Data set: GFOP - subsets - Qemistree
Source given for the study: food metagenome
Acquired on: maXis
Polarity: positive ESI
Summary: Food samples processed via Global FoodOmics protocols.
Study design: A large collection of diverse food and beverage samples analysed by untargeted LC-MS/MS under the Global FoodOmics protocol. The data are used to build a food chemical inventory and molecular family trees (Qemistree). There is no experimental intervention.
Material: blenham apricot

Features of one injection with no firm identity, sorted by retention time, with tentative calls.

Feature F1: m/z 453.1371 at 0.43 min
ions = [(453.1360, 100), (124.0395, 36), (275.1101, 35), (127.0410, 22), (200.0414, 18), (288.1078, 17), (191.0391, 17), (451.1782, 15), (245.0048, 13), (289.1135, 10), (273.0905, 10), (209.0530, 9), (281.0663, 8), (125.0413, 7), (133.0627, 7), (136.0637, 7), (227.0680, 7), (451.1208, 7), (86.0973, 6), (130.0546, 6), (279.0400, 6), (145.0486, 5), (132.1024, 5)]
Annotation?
Fragments with one fitting formula: 132.1024 C6H14NO2+, 124.0395 C6H6NO2+. No confident formula. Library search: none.

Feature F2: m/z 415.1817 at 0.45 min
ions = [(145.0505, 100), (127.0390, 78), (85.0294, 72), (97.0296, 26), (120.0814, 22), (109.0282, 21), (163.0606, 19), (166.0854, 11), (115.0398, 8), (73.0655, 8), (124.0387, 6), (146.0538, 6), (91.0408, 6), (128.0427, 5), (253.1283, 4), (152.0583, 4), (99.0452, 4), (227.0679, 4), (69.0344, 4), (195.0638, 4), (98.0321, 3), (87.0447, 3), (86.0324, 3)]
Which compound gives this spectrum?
Fragments with one fitting formula: 163.0606 C6H11O5+, 145.0505 C6H9O4+, 127.0390 C6H7O3+, 120.0814 C8H10N+, 115.0398 C5H7O3+, 73.0655 C4H9O+. Commonly read as 163.0606 (hexose oxonium), 120.0814 (phenylalanine immonium), though other structures fit. No confident formula. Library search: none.

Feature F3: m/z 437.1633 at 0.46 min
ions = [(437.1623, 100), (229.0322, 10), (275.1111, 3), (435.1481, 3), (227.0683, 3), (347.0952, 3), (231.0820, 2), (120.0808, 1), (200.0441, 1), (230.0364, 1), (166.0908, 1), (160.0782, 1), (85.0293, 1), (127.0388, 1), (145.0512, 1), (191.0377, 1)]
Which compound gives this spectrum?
Neutral losses: C6H10O5 to 275.1111. Fragments with one fitting formula: 145.0512 C7H5N4+, 120.0808 C8H10N+. No confident formula. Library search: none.

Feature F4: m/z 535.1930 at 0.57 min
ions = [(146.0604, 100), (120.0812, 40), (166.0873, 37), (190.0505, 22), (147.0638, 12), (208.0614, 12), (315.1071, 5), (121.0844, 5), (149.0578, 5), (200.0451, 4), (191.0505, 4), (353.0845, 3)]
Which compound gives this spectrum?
Fragments with one fitting formula: 166.0873 C9H12NO2+, 120.0812 C8H10N+. Commonly read as 120.0812 (phenylalanine immonium), though other structures fit. No confident formula. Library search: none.

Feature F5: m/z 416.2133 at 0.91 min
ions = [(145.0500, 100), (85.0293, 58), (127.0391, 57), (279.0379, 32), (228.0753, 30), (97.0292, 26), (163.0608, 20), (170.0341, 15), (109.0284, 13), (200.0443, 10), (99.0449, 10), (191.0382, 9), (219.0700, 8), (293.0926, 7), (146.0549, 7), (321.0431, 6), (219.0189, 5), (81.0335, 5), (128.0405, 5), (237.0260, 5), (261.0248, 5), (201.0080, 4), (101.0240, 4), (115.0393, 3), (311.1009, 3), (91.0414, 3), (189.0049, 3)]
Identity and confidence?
[M+NH4]+ of C16H30O11; a weak lead is CCCCOC1OC(CO)C(OC2OC(CO)C(O)C(O)C2O)C(O)C1O or something close to it.
Structure candidates for C16H30O11 [M+NH4]+, most likely first: 34% CCCCOC1OC(CO)C(OC2OC(CO)C(O)C(O)C2O)C(O)C1O; 66% not listed
Peaks: 81.0335 C5H5O+; 85.0293 C4H5O2+; 97.0292 C5H5O2+; 99.0449 C5H7O2+; 109.0284 C6H5O2+; 127.0391 C6H7O3+; 145.0500 C6H9O4+; 163.0608 C6H11O5+

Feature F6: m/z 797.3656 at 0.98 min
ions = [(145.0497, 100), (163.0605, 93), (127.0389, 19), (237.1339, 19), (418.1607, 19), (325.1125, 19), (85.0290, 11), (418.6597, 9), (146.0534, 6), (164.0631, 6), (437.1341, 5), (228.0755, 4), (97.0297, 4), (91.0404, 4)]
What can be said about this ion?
[2M+H]+ of C16H30O11; a weak lead is CCCCOC1OC(CO)C(OC2OC(CO)C(O)C(O)C2O)C(O)C1O or something close to it. This ion alone may not settle the call.
Peaks: 85.0290 C4H5O2+; 127.0389 C6H7O3+; 145.0497 C6H9O4+; 163.0605 C6H11O5+; 237.1339 C10H21O6+

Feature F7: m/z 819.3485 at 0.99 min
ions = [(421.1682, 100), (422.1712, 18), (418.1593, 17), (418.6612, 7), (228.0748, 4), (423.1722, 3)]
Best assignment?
[2M+Na]+ of C16H30O11; a weak lead is CCCCOC1OC(CO)C(OC2OC(CO)C(O)C(O)C2O)C(O)C1O or something close to it. This ion alone may not settle the call.
Peaks: 421.1682 C16H30NaO11+

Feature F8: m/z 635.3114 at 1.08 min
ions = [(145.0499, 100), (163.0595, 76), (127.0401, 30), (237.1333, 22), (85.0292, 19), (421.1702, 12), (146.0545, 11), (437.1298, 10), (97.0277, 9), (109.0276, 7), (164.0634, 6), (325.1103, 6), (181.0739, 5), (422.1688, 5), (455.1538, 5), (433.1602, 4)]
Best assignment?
Fragments with one fitting formula: 145.0499 C6H9O4+, 85.0292 C4H5O2+. No confident formula. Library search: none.
